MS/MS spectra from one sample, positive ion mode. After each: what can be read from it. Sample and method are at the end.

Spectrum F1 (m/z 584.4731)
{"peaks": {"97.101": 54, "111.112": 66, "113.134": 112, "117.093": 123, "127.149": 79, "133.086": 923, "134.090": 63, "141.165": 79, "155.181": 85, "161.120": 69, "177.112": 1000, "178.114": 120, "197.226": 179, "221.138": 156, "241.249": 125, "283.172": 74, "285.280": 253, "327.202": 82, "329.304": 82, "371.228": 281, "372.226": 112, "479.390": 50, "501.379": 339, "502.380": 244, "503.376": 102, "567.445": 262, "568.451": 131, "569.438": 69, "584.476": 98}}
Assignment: Tentatively CCCCCCCCCCCCCCOCCOCCOCCOCCOCCOCCOCCOCCO or a related isomer (C30H62O9, [M+NH4]+). Confidence 0.50. RT = 9.4 min.
Peak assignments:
97.101 C7H13+
113.134 C8H17+
117.093 C6H13O2+
127.149 C9H19+
133.086 C6H13O3+
141.165 C10H21+
155.181 C11H23+
177.112 C8H17O4+
197.226 C14H29+
221.138 C10H21O5+
283.172 C12H27O7+
285.280 C18H37O2+
327.202 C14H31O8+
371.228 C16H35O9+
372.226 C15H34NO9+
479.390 C26H55O7+
567.445 C30H63O9+
584.476 C30H66NO9+ precursor
Chance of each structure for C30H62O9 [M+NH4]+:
CCCCCCCCCCCCCCOCCOCCOCCOCCOCCOCCOCCOCCO (50%)
none of these (50%)

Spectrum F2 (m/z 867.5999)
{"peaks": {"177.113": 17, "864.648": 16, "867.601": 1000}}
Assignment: Tentatively CCCCCCCCCCCCCCCOCCOCCOCCOCCOCCOCCOCCOCCOCCOCCOCCOCCOCCOCCO or a related isomer (C43H88O15, [M+Na]+). This scan alone may not settle the call. Confidence 0.52. RT = 9.6 min.
Peak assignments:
177.113 C8H17O4+
867.601 C43H88NaO15+ precursor
Chance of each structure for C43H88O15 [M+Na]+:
CCCCCCCCCCCCCCCOCCOCCOCCOCCOCCOCCOCCOCCOCCOCCOCCOCCOCCOCCO (52%)
none of these (48%)

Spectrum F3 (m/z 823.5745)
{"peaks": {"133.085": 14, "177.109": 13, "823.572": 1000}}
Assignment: Best ion formula, uncertain: C41H84NaO14+. Confidence 0.60. RT = 9.7 min.
Peak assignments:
133.085 C6H13O3+
823.572 C41H84NaO14+ precursor
Chance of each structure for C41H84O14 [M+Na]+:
CCCCCCCCCCCCCCCOCCOCCOCCOCCOCCOCCOCCOCCOCCOCCOCCOCCOCCO (42%)
none of these (58%)

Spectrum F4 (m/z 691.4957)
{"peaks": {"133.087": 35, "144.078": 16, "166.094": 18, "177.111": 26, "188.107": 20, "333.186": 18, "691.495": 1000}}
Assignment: Ion C35H72NaO11+, likely [M+Na]+ of C35H72O11; structure open. Class: Organooxygen compounds. Confidence 0.80. RT = 9.7 min.
Peak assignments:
133.087 C6H13O3+
177.111 C8H17O4+
691.495 C35H72NaO11+ precursor
Chance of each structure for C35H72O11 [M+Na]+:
CCCCCCCCCCCCCCCOCCOCCOCCOCCOCCOCCOCCOCCOCCOCCO (45%)
CCCCCCCCCCCCCOCCOCCOCCOCCOCCOCCOCCOCCOCCOCCOCC (9%)
CCCCCCCCCCCCOCC(C)OCC(C)OCC(C)OCCOCCOCCOCCOCCOCCOCCO (5%)
none of these (41%)

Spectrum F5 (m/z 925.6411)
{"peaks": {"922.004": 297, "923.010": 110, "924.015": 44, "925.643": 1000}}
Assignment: The ion is C46H94NaO16+. Another ion of the same compound would help confirm this. RT = 10.1 min

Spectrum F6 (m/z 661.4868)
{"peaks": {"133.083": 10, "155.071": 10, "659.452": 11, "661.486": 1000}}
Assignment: The ion is C34H70NaO10+. Another ion of the same compound would help confirm this. RT = 10.3 min

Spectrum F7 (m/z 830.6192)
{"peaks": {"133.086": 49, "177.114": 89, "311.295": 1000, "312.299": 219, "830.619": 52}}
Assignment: Likely CCCCCCCCCCCCCCCCCC(=O)OCCOCCOCCOCCOCCOCCOCCOCCOCCOCCOCCOCCO or a close isomer (C42H84O14, [M+NH4]+). Confidence 0.71. RT = 10.6 min.
Peak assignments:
133.086 C6H13O3+
311.295 C20H39O2+
830.619 C42H88NO14+ precursor
Chance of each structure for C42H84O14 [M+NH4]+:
CCCCCCCCCCCCCCCCCC(=O)OCCOCCOCCOCCOCCOCCOCCOCCOCCOCCOCCOCCO (71%)
none of these (29%)

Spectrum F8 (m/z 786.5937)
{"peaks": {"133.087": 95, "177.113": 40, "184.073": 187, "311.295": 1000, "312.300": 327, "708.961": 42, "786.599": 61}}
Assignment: Tentatively CCCCCCCCCCCCCCCCCC(=O)OCCOCCOCCOCCOCCOCCOCCOCCOCCOCCOCCO or a related isomer (C40H80O13, [M+NH4]+). Confidence 0.65. RT = 10.6 min.
Peak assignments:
133.087 C6H13O3+
177.113 C8H17O4+
311.295 C20H39O2+
786.599 C40H84NO13+ precursor
Chance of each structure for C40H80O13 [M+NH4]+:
CCCCCCCCCCCCCCCCCC(=O)OCCOCCOCCOCCOCCOCCOCCOCCOCCOCCOCCO (65%)
none of these (35%)

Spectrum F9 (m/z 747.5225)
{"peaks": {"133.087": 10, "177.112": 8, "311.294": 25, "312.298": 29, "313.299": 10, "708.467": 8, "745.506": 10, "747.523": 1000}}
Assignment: Best ion formula, uncertain: C38H76NaO12+. RT = 10.6 min

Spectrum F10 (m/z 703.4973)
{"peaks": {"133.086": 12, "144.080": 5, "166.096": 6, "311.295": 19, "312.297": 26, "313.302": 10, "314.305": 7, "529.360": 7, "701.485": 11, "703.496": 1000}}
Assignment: Best ion formula, uncertain: C36H72NaO11+. RT = 10.6 min

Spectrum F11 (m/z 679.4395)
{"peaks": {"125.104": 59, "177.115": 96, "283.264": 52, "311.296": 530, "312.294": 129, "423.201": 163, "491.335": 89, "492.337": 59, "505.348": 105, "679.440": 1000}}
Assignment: Best ion formula, uncertain: C36H64NaO10+. RT = 10.7 min.
Peak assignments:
283.264 C18H35O2+
311.296 C20H39O2+
423.201 C20H32NaO8+
679.440 C36H64NaO10+ precursor

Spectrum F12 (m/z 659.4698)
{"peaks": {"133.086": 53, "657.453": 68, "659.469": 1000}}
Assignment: Best ion formula, uncertain: C34H68NaO10+. This scan alone may not settle the call. RT = 10.7 min

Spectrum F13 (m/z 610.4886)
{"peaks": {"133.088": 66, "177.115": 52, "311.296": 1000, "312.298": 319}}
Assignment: Tentatively CCCCCCCCCCCCCCCCCC(=O)OCCOCCOCCOCCOCCOCCOCCO or a related isomer (C32H64O9, [M+NH4]+). Confidence 0.58. RT = 10.8 min.
Peak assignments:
311.296 C20H39O2+
Chance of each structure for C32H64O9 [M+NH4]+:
CCCCCCCCCCCCCCCCCC(=O)OCCOCCOCCOCCOCCOCCOCCO (58%)
none of these (42%)

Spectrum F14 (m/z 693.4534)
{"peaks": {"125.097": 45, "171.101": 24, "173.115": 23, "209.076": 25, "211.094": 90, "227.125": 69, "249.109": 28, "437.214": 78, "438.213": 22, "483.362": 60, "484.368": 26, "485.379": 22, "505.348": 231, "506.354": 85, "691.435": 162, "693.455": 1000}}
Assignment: Best ion formula, uncertain: C37H66NaO10+. RT = 10.8 min.
Peak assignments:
125.097 C8H13O+
171.101 C9H15O3+
173.115 C9H17O3+
209.076 C9H14NaO4+
211.094 C9H16NaO4+
249.109 C12H18NaO4+
437.214 C21H34NaO8+
693.455 C37H66NaO10+ precursor

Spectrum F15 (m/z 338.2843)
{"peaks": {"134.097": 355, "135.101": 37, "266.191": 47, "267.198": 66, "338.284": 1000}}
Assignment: Likely CC(C)(C)CC(C)(C)c1ccc(Nc2ccc(C(C)(C)C)cc2)cc1 (C24H35N, [M+H]+). Confidence 0.75. RT = 10.9 min.
Peak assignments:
134.097 C9H12N+
266.191 C19H24N+ (*C(C)(C)c1ccc(Nc2ccc(C(C)(C)C)cc2)cc1)
338.284 C24H36N+ precursor
Chance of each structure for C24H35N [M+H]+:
CC(C)(C)CC(C)(C)c1ccc(Nc2ccc(C(C)(C)C)cc2)cc1 (75%)
none of these (25%)

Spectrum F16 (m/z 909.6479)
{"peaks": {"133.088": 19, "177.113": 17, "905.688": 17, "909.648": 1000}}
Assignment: Best ion formula, uncertain: C46H94NaO15+. Another ion of the same compound would help confirm this. RT = 11.0 min

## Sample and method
Organism listed for the study: Homo sapiens
MS platform: maXis
Preparation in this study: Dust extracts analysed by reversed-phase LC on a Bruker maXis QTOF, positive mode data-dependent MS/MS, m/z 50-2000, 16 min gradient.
Health: no asthma
Material: child mattress dust
Dataset: Mattress Dust
Tags: asthma
